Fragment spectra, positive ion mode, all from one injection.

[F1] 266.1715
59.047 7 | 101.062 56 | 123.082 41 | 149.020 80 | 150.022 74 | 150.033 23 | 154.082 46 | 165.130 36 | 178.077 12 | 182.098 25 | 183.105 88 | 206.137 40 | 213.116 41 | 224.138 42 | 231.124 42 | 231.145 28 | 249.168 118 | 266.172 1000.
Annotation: Ion formula C13H25NNaO3+; adduct and structure open. Another ion of the same compound would help confirm this. Retention 198 s.

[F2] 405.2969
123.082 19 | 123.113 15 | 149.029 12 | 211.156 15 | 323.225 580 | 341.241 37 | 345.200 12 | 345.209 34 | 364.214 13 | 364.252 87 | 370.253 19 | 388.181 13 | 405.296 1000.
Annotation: Ion formula C23H42NaO4+; adduct and structure open. Another ion of the same compound would help confirm this. Retention 198 s.

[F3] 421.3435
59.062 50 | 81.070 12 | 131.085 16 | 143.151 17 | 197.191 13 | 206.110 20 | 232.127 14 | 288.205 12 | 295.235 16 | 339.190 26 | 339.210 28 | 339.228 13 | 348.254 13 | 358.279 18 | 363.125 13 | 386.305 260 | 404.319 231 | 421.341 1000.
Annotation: Best ion formula, uncertain: C25H45N2O3+. Retention 198 s.

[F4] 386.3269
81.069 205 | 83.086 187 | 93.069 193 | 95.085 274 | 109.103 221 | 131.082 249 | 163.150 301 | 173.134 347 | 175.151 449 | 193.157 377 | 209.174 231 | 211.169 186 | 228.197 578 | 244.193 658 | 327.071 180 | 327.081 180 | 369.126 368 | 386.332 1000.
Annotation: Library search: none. Formula: undetermined. Low-mass fragments fit 83.086 C6H11+, 81.069 C6H9+. Retention 200 s.

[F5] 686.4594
136.041 71 | 149.022 229 | 149.131 28 | 167.034 54 C8H7O4+ | 205.085 81 C12H13O3+ | 221.176 23 | 273.253 29 | 279.095 52 | 279.159 264 C16H23O4+ | 391.286 725 C24H39O4+ | 408.295 1000 C20H42NO7+ | 686.461 207 C40H64NO8+ precursor.
Annotation: Best ion formula, uncertain: C40H64NO8+. Another ion of the same compound would help confirm this. Retention 201 s.

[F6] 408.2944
81.071 93 C6H9+ | 95.086 62 C7H11+ | 107.085 35 C8H11+ | 109.101 54 C8H13+ | 119.016 30 C4H7O2S+ | 121.100 97 C9H13+ | 123.116 50 C9H15+ | 135.116 58 C10H15+ | 136.042 266 C4H10NO2S+ | 137.132 41 C10H17+ | 149.023 125 | 149.132 100 C11H17+ | 163.147 42 C12H19+ | 203.177 29 | 217.195 38 C16H25+ | 273.256 55 C20H33+ | 391.282 114 | 408.293 1000 C24H42NO2S+ precursor.
Annotation: Ion C24H42NO2S+, likely [M+H]+ of C24H41NO2S; structure open. Retention 202 s.
Structure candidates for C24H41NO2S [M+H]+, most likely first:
- COC(=O)C(CS)NCC=C(C)CCC=C(C)CCC=C(C)CCC=C(C)C (48%)
- COC(=O)C(N)CSCC=C(C)CCC=C(C)CCC=C(C)CCC=C(C)C (5%)
- COC(=O)C(N)CSC(C=C(C)CCC=C(C)C)CC=C(C)CCC=C(C)C (4%)
- something else (43%)

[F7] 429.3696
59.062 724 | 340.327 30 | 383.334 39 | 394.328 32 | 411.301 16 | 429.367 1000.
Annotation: Best ion formula, uncertain: C24H49N2O4+. Another ion of the same compound would help confirm this. Retention 203 s.

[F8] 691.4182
301.140 321 C16H22NaO4+ | 413.266 1000 | 691.419 408 C40H60NaO8+ precursor.
Annotation: Ion formula C40H60NaO8+; adduct and structure open. A better scan would help confirm this. Retention 203 s.

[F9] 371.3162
55.056 27 | 57.071 22 | 59.063 54 | 71.088 44 | 83.052 43 | 101.058 173 C5H9O2+ | 111.044 293 C6H7O2+ | 129.053 861 | 147.064 200 C6H11O4+ | 241.179 216 C14H25O3+ | 259.191 322 C14H27O4+ | 371.317 1000 C22H43O4+ precursor.
Annotation: Ion formula C22H43O4+; adduct and structure open. Class: Fatty Acyls. Retention 205 s.

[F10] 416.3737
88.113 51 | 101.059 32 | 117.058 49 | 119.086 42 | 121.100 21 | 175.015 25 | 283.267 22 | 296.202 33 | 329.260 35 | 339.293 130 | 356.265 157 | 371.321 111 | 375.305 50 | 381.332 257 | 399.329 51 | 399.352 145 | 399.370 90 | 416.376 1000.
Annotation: Ion formula C24H50NO4+; adduct and structure open. A better scan would help confirm this. Retention 206 s.

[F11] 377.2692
149.023 1000 C8H5O3+ | 167.034 223 C8H7O4+ | 256.967 65 | 279.160 225 C16H23O4+ (loss of C7H14) | 342.308 143 | 360.317 121 | 377.272 268 C23H37O4+ precursor.
Annotation: Ion C23H37O4+, likely [M+H]+ of C23H36O4; structure open. Class: Benzene and substituted derivatives. Retention 218 s.
Structure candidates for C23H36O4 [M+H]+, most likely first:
- 2-O-heptan-2-yl 1-O-octyl benzene-1,2-dicarboxylate, CCCCCCCCOC(=O)c1ccccc1C(=O)OC(C)CCCCC (21%)
- CCCCCCCCOC(=O)c1ccccc1C(=O)OC(C)CCC(C)C (10%)
- CCCCCCCCOC(=O)c1ccccc1C(=O)OC(C(C)C)C(C)C (5%)
- 2-pentadecoxycarbonylbenzoic acid, CCCCCCCCCCCCCCCOC(=O)c1ccccc1C(=O)O (5%)
- something else (59%)

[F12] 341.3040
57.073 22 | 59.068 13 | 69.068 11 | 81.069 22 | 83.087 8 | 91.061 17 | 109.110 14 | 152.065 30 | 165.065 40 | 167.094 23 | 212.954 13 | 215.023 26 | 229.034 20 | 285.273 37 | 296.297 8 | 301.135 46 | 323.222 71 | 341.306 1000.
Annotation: Ion formula C21H41O3+; adduct and structure open. Another ion of the same compound would help confirm this. Retention 220 s.

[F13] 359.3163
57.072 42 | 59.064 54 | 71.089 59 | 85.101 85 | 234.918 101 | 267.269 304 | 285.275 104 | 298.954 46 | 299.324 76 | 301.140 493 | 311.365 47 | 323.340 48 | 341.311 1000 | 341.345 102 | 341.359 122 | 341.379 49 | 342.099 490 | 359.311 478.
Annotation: Ion formula C21H43O4+; adduct and structure open. Retention 220 s.

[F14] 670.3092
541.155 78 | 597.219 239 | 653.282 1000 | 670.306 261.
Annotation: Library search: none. Ranked ion formulas (unconfirmed): C36H45N3NaO8+ 0.11. Precursor loses NH3 to 653.282. Retention 222 s.

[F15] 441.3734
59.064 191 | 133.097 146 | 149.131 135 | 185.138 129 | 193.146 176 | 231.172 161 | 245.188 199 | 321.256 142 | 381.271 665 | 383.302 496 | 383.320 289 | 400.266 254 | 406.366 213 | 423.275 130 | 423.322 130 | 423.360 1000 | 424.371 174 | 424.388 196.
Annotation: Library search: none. Formula: undetermined. Retention 223 s.

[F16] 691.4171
301.141 284 C16H22NaO4+ | 413.266 1000 | 691.419 401 C40H60NaO8+ precursor.
Annotation: Best ion formula, uncertain: C40H60NaO8+. A better scan would help confirm this. Retention 226 s.

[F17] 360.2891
88.113 49 C5H14N+ | 105.036 96 | 121.104 55 | 161.136 70 | 163.075 651 C10H11O2+ | 171.115 57 | 175.145 51 | 187.146 64 | 197.134 58 | 199.156 55 | 214.951 88 | 241.169 52 | 269.225 64 C20H29+ (loss of C3H9NO2) | 301.143 150 | 343.149 154 | 343.261 77 C23H35O2+ (loss of NH3) | 343.273 133 | 360.290 1000 C23H38NO2+ precursor.
Annotation: Best ion formula, uncertain: C23H38NO2+. Retention 228 s.

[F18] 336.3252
83.090 40 | 95.085 52 C7H11+ | 109.100 54 | 121.101 76 C9H13+ | 123.119 36 | 133.098 28 | 135.112 29 | 137.095 45 C9H13O+ | 147.120 40 | 151.096 50 | 151.148 40 C11H19+ | 165.126 28 | 203.182 47 | 301.172 28 | 301.295 95 | 319.082 39 | 319.300 538 C22H39O+ (loss of NH3) | 336.328 1000 C22H42NO+ precursor.
Annotation: Ion formula C22H42NO+; adduct and structure open. A better scan would help confirm this. Retention 230 s.

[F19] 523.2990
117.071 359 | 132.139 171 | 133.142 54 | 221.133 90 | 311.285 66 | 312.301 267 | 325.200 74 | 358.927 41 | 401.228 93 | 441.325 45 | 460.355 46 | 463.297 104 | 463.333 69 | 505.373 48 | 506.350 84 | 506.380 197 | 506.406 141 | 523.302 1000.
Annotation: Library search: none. Formula: undetermined. Low-mass fragments fit 132.139 C7H18NO+, 117.071 C9H9+. Retention 232 s.

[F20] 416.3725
73.029 8 | 83.049 8 | 87.047 6 | 88.113 22 | 101.059 20 C5H9O2+ | 111.044 38 C6H7O2+ | 119.087 11 | 129.056 42 | 132.101 66 | 175.017 9 | 304.149 16 | 311.292 245 C20H39O2+ | 381.287 18 | 381.331 137 | 399.292 18 | 399.329 7 | 399.349 131 C24H47O4+ (loss of NH3) | 416.373 1000 C24H50NO4+ precursor.
Annotation: Best ion formula, uncertain: C24H50NO4+. Class: Fatty Acyls. Retention 238 s.

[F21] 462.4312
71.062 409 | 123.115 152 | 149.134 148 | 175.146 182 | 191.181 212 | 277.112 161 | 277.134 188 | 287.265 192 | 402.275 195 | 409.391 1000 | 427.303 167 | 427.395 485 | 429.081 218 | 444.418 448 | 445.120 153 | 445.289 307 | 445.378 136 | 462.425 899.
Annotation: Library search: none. Ranked ion formulas (unconfirmed): C30H56NO2+ 0.62. If right, neutral C30H55NO2, [M+H]+. Assuming C30H56NO2+: peaks explained: 444.418 C30H54NO+, 427.395 C30H51O+. Precursor loses H2O + NH3 to 427.395. Retention 238 s.

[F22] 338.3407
55.057 19 | 59.062 28 | 69.070 25 C5H9+ | 81.072 16 | 83.087 24 C6H11+ | 95.085 23 C7H11+ | 97.098 16 | 121.102 25 C9H13+ | 135.116 37 C10H15+ | 212.203 22 | 256.262 60 C16H34NO+ (loss of C6H10) | 282.288 22 | 303.304 76 C22H39+ (loss of H2O + NH3) | 303.319 26 | 321.190 35 | 321.266 49 | 321.317 109 C22H41O+ (loss of NH3) | 338.341 1000 C22H44NO+ precursor.
Annotation: A weak lead: FA 22:1 amide, C22H43NO, [M+H]+. Retention 241 s.

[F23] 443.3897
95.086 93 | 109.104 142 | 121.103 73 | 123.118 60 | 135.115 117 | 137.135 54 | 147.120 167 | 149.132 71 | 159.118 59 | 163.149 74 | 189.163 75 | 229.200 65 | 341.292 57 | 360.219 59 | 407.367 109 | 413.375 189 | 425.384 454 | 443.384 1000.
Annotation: Ion formula C30H51O2+; adduct and structure open. Retention 242 s.

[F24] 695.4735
219.173 1000 C15H23O+ | 242.114 43 C10H16N3O4+ | 404.215 28 | 460.281 60 | 566.315 59 | 580.535 73 | 622.366 31 | 622.393 43 | 678.449 485 C40H60N3O6+ (loss of NH3) | 695.471 849 C40H63N4O6+ precursor.
Annotation: Best ion formula, uncertain: C40H63N4O6+. Retention 243 s.

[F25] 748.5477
184.073 179 C5H15NO4P+ | 238.027 11 | 294.089 27 | 322.117 11 | 378.183 19 | 448.218 7 | 478.228 12 | 486.145 18 | 542.207 95 | 730.539 233 C40H77NO8P+ (loss of H2O) | 745.991 6 | 748.548 1000 C40H79NO9P+ precursor.
Annotation: A weak lead: PS O-34:1, C40H78NO9P, [M+H]+. Retention 263 s.

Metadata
Source: Homo sapiens
Sample: material: cultured hepatoma cells; strain: HuH-7 Lok; time: 24 h; genotype: PPP1R3B knockdown (shRNA 2640); treatment: oleic acid 200 uM; method: positive mode QTOF lipidomics; medium: delipidated serum DMEM
Title: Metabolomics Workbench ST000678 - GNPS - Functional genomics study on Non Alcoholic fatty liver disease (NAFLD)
